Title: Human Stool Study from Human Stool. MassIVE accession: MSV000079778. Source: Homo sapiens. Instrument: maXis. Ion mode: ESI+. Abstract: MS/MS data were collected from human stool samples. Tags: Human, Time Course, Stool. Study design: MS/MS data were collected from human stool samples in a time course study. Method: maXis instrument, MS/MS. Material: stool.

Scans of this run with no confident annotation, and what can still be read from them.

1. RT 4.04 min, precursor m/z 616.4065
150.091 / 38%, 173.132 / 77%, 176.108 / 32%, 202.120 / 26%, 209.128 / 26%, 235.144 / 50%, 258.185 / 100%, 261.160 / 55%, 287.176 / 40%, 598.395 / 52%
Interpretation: Precursor loses H2O to 598.395.

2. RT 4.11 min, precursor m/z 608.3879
133.086 / 100% C6H13O3+ (piece *CCOCCOCCO), 134.089 / 10%, 175.095 / 12% C8H15O4+, 177.112 / 70% C8H17O4+ (piece *CCOCCOCCOCCO), 178.115 / 6%, 221.138 / 15% C10H21O5+ (piece *CCOCCOCCOCCOCCO), 265.164 / 8% C12H25O6+ (piece *CCOCCOCCOCCOCCOCCO), 591.359 / 24% C26H55O14+, 592.359 / 10%, 608.384 / 7% precursor
Interpretation: Likely HO-PEG13-OH, OCCOCCOCCOCCOCCOCCOCCOCCOCCOCCOCCOCCOCCO (C26H54O14, [M+NH4]+). Class: Organooxygen compounds. Estimated probability 0.74.
Ranked candidates for C26H54O14 [M+NH4]+: HO-PEG13-OH, OCCOCCOCCOCCOCCOCCOCCOCCOCCOCCOCCOCCOCCO, p=0.74 | something else, p=0.26

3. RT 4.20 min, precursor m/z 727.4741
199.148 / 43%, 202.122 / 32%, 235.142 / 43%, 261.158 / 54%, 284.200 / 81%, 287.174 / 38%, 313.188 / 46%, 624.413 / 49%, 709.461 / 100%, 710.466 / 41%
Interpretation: Precursor loses H2O to 709.461. Tentative formulas, best first: C38H67N2O11+ 0.20.

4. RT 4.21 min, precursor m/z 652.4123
131.071 / 6% C6H11O3+, 133.086 / 100% C6H13O3+ (piece *CCOCCOCCO), 134.088 / 6%, 175.096 / 8% C8H15O4+, 177.112 / 68% C8H17O4+ (piece *CCOCCOCCOCCO), 178.115 / 6%, 221.138 / 14% C10H21O5+ (piece *CCOCCOCCOCCOCCO), 635.384 / 20% C28H59O15+, 636.388 / 11%, 652.410 / 11% precursor
Interpretation: Likely HO-PEG14-OH, OCCOCCOCCOCCOCCOCCOCCOCCOCCOCCOCCOCCOCCOCCO (C28H58O15, [M+NH4]+). Estimated probability 0.84.
Ranked candidates for C28H58O15 [M+NH4]+: HO-PEG14-OH, OCCOCCOCCOCCOCCOCCOCCOCCOCCOCCOCCOCCOCCOCCO, p=0.84 | something else, p=0.16

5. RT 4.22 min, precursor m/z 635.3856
131.070 / 5% C6H11O3+, 133.086 / 100% C6H13O3+, 134.089 / 11%, 175.097 / 13% C8H15O4+, 177.112 / 55% C8H17O4+, 178.114 / 7%, 219.121 / 3%, 221.138 / 13% C10H21O5+, 265.163 / 4% C12H25O6+, 309.186 / 3%
Interpretation: Tentatively HO-PEG14-OH, OCCOCCOCCOCCOCCOCCOCCOCCOCCOCCOCCOCCOCCOCCO (C28H58O15, [M+H]+). Estimated probability 0.59.
Ranked candidates for C28H58O15 [M+H]+: HO-PEG14-OH, OCCOCCOCCOCCOCCOCCOCCOCCOCCOCCOCCOCCOCCOCCO, p=0.59 | something else, p=0.41

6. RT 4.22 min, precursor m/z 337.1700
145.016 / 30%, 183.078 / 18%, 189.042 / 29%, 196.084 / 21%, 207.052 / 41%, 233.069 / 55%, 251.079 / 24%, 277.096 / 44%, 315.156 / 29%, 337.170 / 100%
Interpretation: Likely calcium adduct ion: CaC17H29O4+. Estimated probability 0.61.

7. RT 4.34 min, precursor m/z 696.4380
131.071 / 6% C6H11O3+, 133.086 / 100% C6H13O3+, 134.088 / 9%, 175.097 / 10% C8H15O4+, 177.112 / 60% C8H17O4+, 221.138 / 17% C10H21O5+, 309.190 / 7% C14H29O7+, 679.410 / 22% C30H63O16+, 680.412 / 10%, 696.436 / 15% precursor
Interpretation: Tentatively HO-PEG15-OH, OCCOCCOCCOCCOCCOCCOCCOCCOCCOCCOCCOCCOCCOCCOCCO (C30H62O16, [M+NH4]+). Estimated probability 0.69.
Ranked candidates for C30H62O16 [M+NH4]+: HO-PEG15-OH, OCCOCCOCCOCCOCCOCCOCCOCCOCCOCCOCCOCCOCCOCCOCCO, p=0.69 | something else, p=0.31

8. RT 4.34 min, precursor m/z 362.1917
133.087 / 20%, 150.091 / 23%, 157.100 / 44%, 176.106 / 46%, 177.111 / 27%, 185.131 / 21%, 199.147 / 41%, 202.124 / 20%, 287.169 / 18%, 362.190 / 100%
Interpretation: Tentative formulas, best first: C15H28N3O7+ 0.09.

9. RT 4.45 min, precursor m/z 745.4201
133.087 / 1% C6H13O3+ (piece *CCOCCOCCO), 134.088 / 1%, 177.112 / 1% C8H17O4+ (piece *CCOCCOCCOCCO), 745.420 / 100% precursor
Interpretation: Likely HO-PEG16-OH, OCCOCCOCCOCCOCCOCCOCCOCCOCCOCCOCCOCCOCCOCCOCCOCCO (C32H66O17, [M+Na]+). Estimated probability 0.89.
Ranked candidates for C32H66O17 [M+Na]+: HO-PEG16-OH, OCCOCCOCCOCCOCCOCCOCCOCCOCCOCCOCCOCCOCCOCCOCCOCCO, p=0.89 | something else, p=0.11

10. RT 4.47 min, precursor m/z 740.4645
117.093 / 8%, 133.086 / 100% C6H13O3+, 175.094 / 10% C8H15O4+, 177.112 / 52% C8H17O4+, 178.117 / 16%, 221.139 / 19% C10H21O5+, 265.164 / 11% C12H25O6+, 309.193 / 9%, 723.437 / 24% C32H67O17+, 740.461 / 13% precursor
Interpretation: Likely HO-PEG16-OH, OCCOCCOCCOCCOCCOCCOCCOCCOCCOCCOCCOCCOCCOCCOCCOCCO or a close isomer (C32H66O17, [M+NH4]+). Estimated probability 0.71.
Ranked candidates for C32H66O17 [M+NH4]+: HO-PEG16-OH, OCCOCCOCCOCCOCCOCCOCCOCCOCCOCCOCCOCCOCCOCCOCCOCCO, p=0.46 | CCOC(O)COCCOCCOCCOCCOCCOCCOCCOCCOCCOCCOCCOCCOCCOCCO, p=0.05 | something else, p=0.49

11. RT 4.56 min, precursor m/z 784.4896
131.069 / 21% C6H11O3+, 133.086 / 100% C6H13O3+ (piece *CCOCCOCCO), 177.111 / 81% C8H17O4+ (piece *CCOCCOCCOCCO), 221.137 / 25% C10H21O5+ (piece *CCOCCOCCOCCOCCO), 397.246 / 18%, 494.277 / 22%, 549.798 / 22%, 605.857 / 16%, 608.350 / 17% C25H54NO15+, 767.463 / 18% C34H71O18+
Interpretation: Likely HO-PEG17-OH, OCCOCCOCCOCCOCCOCCOCCOCCOCCOCCOCCOCCOCCOCCOCCOCCOCCO (C34H70O18, [M+NH4]+). Estimated probability 0.81.
Ranked candidates for C34H70O18 [M+NH4]+: HO-PEG17-OH, OCCOCCOCCOCCOCCOCCOCCOCCOCCOCCOCCOCCOCCOCCOCCOCCOCCO, p=0.81 | something else, p=0.19

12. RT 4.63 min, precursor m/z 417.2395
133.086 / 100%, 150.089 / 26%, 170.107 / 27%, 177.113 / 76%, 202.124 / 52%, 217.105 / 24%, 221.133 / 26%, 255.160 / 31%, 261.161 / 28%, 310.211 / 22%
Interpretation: Tentative formulas, best first: C23H33N2O5+ 0.15.

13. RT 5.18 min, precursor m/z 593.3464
102.068 / 9%, 124.081 / 9%, 133.086 / 100% C6H13O3+, 134.088 / 10%, 144.077 / 52%, 155.099 / 8%, 166.089 / 22%, 177.112 / 62% C8H17O4+, 188.104 / 12%, 221.139 / 15% C10H21O5+
Interpretation: Ion formula probably C29H53O12+. Estimated probability 0.64.
Ranked candidates for C29H52O12 [M+H]+: OCCOCCOCCOCCOCCOCCOCCOCCOCCOCCOCCOCc1ccccc1, p=0.44 | something else, p=0.56

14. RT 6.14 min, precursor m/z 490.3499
124.079 / 23%, 133.087 / 29%, 161.131 / 23% C12H17+, 177.112 / 19%, 273.219 / 59% C19H29O+, 383.294 / 27% C26H39O2+, 412.319 / 21% C27H42NO2+, 430.330 / 100% C27H44NO3+, 431.332 / 28%, 490.350 / 39% precursor
Interpretation: Likely formula C29H47NO5 ([M+H]+, ion C29H48NO5+). Class: Steroids and steroid derivatives. A better scan would help confirm this. Estimated probability 0.81.

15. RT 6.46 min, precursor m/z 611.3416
108.083 / 10%, 150.090 / 41% C9H12NO+, 168.102 / 100% C9H14NO2+, 169.104 / 17%, 180.104 / 27%, 275.177 / 48%, 276.174 / 13% C20H22N+, 277.157 / 10%, 293.184 / 75%, 294.190 / 17% C13H28NO6+
Interpretation: Likely formula C33H46N4O7 ([M+H]+, ion C33H47N4O7+). Class: Tetrapyrroles and derivatives. Estimated probability 0.80.

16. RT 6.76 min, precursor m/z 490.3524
255.210 / 23% C19H27+, 256.216 / 13%, 273.219 / 42% C19H29O+, 313.197 / 14% C17H29O5+, 383.293 / 30% C26H39O2+, 412.320 / 37% C27H42NO2+, 430.329 / 100% C27H44NO3+, 431.334 / 23%, 472.344 / 14% C29H46NO4+, 490.354 / 61% precursor
Interpretation: Likely formula C29H47NO5 ([M+H]+, ion C29H48NO5+). Estimated probability 0.89.
Ranked candidates for C29H47NO5 [M+H]+: CC(=O)OC1CC(CO)CNC12OC1CC3C4CCC5CC(O)CCC5(C)C4CCC3(C)C1C2C (in silico), p=0.15 | CC(=O)OC1CCC2(C)C(CCC3C2CCC2(C)C3CC3OC4(NCC(CO)CC4O)C(C)C32)C1 (in silico), p=0.03 | something else, p=0.82

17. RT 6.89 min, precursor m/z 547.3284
102.070 / 12%, 133.084 / 9%, 144.076 / 9% C5H10N3O2+, 218.097 / 9% C16H12N+, 255.149 / 52% C16H19N2O+, 256.153 / 24%, 422.243 / 100%, 423.247 / 36%, 424.238 / 9%, 547.331 / 13% precursor
Interpretation: Likely formula C32H42N4O4 ([M+H]+, ion C32H43N4O4+). A better scan would help confirm this. Estimated probability 0.74.

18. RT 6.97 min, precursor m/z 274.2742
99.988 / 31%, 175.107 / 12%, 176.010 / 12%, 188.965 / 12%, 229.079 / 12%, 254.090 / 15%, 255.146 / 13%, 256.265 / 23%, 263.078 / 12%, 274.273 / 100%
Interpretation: Ion formula probably C16H36NO2+. A better scan would help confirm this. Much of the strong signal is not assigned to this ion.

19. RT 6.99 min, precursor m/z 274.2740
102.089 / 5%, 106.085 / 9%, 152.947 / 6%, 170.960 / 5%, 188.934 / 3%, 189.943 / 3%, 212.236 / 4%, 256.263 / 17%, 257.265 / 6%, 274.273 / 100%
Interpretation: Ion formula probably C16H36NO2+.

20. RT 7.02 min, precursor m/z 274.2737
102.091 / 7% C5H12NO+, 106.086 / 12% C4H12NO2+, 188.969 / 3%, 212.239 / 4% C14H30N+, 214.088 / 3%, 228.233 / 2% C14H30NO+, 230.241 / 4%, 256.263 / 18% C16H34NO+, 257.263 / 3%, 274.273 / 100% precursor
Interpretation: Ion formula probably C16H36NO2+. Estimated probability 0.84.
Ranked candidates: Palmitic acid, CCCCCCCCCCCCCCCC(=O)O as [M+NH4]+, p=0.28 | Lauryldiethanolamine, CCCCCCCCCCCCN(CCO)CCO as [M+H]+, p=0.06 | something else, p=0.66

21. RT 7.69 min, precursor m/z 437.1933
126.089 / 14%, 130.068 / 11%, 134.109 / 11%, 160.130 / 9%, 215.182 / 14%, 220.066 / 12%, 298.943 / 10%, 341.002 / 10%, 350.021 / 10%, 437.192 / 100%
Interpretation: Ion formula probably C24H30NaO6+. A better scan would help confirm this.

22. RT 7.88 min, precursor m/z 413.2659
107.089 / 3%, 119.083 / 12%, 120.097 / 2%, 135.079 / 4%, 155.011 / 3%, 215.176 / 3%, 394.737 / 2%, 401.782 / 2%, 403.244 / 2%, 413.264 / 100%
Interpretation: Ion formula probably C24H38NaO4+. A better scan would help confirm this.

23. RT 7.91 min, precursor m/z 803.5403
117.071 / 5% C9H9+, 131.072 / 5%, 201.113 / 5% C10H17O4+, 347.166 / 5%, 355.267 / 5%, 409.170 / 21%, 413.266 / 100%, 414.267 / 27%, 415.284 / 7%, 641.786 / 5%
Interpretation: Ion formula probably C48H76NaO8+. Estimated probability 0.80.

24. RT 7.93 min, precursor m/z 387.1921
105.069 / 15% C8H9+, 119.085 / 15% C9H11+, 145.101 / 14% C11H13+, 147.115 / 19% C11H15+, 175.016 / 100%, 199.154 / 14%, 215.180 / 18% C16H23+, 275.070 / 36%, 331.130 / 46% C17H19N2O5+, 355.264 / 14%
Interpretation: Ion formula probably C21H27N2O5+. A better scan would help confirm this. Estimated probability 0.75.

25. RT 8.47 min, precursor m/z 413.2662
104.060 / 6%, 107.084 / 15%, 108.087 / 7%, 117.069 / 5% C9H9+, 119.086 / 100% C9H11+, 120.090 / 5%, 133.065 / 7% C9H9O+, 135.080 / 13% C9H11O+, 337.242 / 5%, 413.265 / 29% precursor
Interpretation: Likely 12-Ketolithocholic acid, CC(CCC(=O)O)C1CCC2C3CCC4CC(O)CCC4(C)C3CC(=O)C12C or a close isomer (C24H38O4, [M+Na]+). Class: Steroids and steroid derivatives. A better scan would help confirm this. Estimated probability 0.75.
Ranked candidates for C24H38O4 [M+Na]+: 12-Ketolithocholic acid, CC(CCC(=O)O)C1CCC2C3CCC4CC(O)CCC4(C)C3CC(=O)C12C, p=0.29 | 3a,7k-chenodeoxy-cholic-acid, CC(CCC(=O)O)C1CCC2C3C(=O)CC4CC(O)CCC4(C)C3CCC12C, p=0.27 | CC(CCC(=O)O)C1CCC2C3CC(=O)C4CC(O)CCC4(C)C3CCC12C, p=0.08 | something else, p=0.36

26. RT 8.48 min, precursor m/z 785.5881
181.120 / 10% C11H17O2+, 195.136 / 9% C12H19O2+, 339.270 / 11% C24H35O+, 340.263 / 10%, 355.259 / 13% C24H35O2+, 357.277 / 100% C24H37O2+, 357.384 / 9%, 358.281 / 18%, 375.221 / 9%, 437.187 / 15%
Interpretation: Ion formula probably C48H81O8+. Estimated probability 0.83.

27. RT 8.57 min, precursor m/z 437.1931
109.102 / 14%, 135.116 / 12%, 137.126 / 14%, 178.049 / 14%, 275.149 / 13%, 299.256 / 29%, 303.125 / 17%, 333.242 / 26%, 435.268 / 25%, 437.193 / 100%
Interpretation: Ion formula probably C24H30NaO6+. A better scan would help confirm this.

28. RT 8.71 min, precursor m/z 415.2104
91.052 / 7% C7H7+, 103.058 / 5%, 107.085 / 10% C8H11+, 119.086 / 100% C9H11+, 120.090 / 6%, 133.067 / 7%, 135.081 / 16% C9H11O+, 255.207 / 6% C19H27+, 313.191 / 5%, 413.259 / 8%
Interpretation: Likely formula C24H30O6 ([M+H]+, ion C24H31O6+). Estimated probability 0.77.

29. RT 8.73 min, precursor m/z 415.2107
107.082 / 13%, 109.101 / 9% C8H13+, 117.072 / 8%, 119.086 / 100% C9H11+, 120.089 / 29%, 133.063 / 16% C9H9O+, 133.099 / 8% C10H13+, 135.081 / 28% C9H11O+, 182.877 / 8%, 337.195 / 8%
Interpretation: Likely formula C24H30O6 ([M+H]+, ion C24H31O6+). Estimated probability 0.75.

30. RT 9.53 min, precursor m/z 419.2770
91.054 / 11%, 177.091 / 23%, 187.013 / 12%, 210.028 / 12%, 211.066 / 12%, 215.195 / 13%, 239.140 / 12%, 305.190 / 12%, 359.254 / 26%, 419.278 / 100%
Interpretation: Ion formula probably C25H39O5+. A better scan would help confirm this.

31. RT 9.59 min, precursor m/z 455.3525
105.067 / 25%, 133.101 / 35% C10H13+, 135.116 / 36% C10H15+, 145.101 / 26% C11H13+, 155.011 / 37%, 163.149 / 26% C12H19+, 189.164 / 44% C14H21+, 201.163 / 57% C15H21+, 203.180 / 100% C15H23+, 204.183 / 35%
Interpretation: Likely formula C30H46O3 ([M+H]+, ion C30H47O3+). Estimated probability 0.80.
Ranked candidates: Betulonic acid, C=C(C)C1CCC2(C(=O)O)CCC3(C)C(CCC4C5(C)CCC(=O)C(C)(C)C5CCC43C)C12 as [M+H]+, p=0.10 | CC1(C)CCC23CCC4(C)C(CCC5C6(C)CCC(=O)C(C)(C)C6CCC54C)C2C1OC3=O as [M+H]+, p=0.06 | Ursonic acid, CC1CCC2(C(=O)O)CCC3(C)C(=CCC4C5(C)CCC(=O)C(C)(C)C5CCC43C)C2C1C as [M+H]+, p=0.05 | oleanonic acid, CC1(C)CCC2(C(=O)O)CCC3(C)C(=CCC4C5(C)CCC(=O)C(C)(C)C5CCC43C)C2C1 as [M+H]+, p=0.05 | Corosolic acid, CC1CCC2(C(=O)O)CCC3(C)C(=CCC4C5(C)CC(O)C(O)C(C)(C)C5CCC43C)C2C1C as [M+H-H2O]+, p=0.03 | something else, p=0.71

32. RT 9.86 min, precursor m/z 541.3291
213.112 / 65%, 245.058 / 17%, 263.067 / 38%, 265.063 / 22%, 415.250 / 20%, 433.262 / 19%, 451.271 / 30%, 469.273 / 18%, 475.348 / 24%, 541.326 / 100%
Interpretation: Tentative formulas, best first: C28H49N2O6S+ 0.12.

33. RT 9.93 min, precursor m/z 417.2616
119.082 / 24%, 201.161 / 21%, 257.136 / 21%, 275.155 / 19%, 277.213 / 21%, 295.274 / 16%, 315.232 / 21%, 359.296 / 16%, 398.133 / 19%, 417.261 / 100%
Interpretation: Ion formula probably C23H38NaO5+. A better scan would help confirm this. Much of the strong signal is not assigned to this ion.

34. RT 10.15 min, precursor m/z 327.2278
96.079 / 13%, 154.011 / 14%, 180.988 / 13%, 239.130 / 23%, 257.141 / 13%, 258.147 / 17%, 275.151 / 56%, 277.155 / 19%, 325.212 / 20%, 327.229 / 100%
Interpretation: Ion formula probably C20H32NaO2+. A better scan would help confirm this. Much of the strong signal is not assigned to this ion.
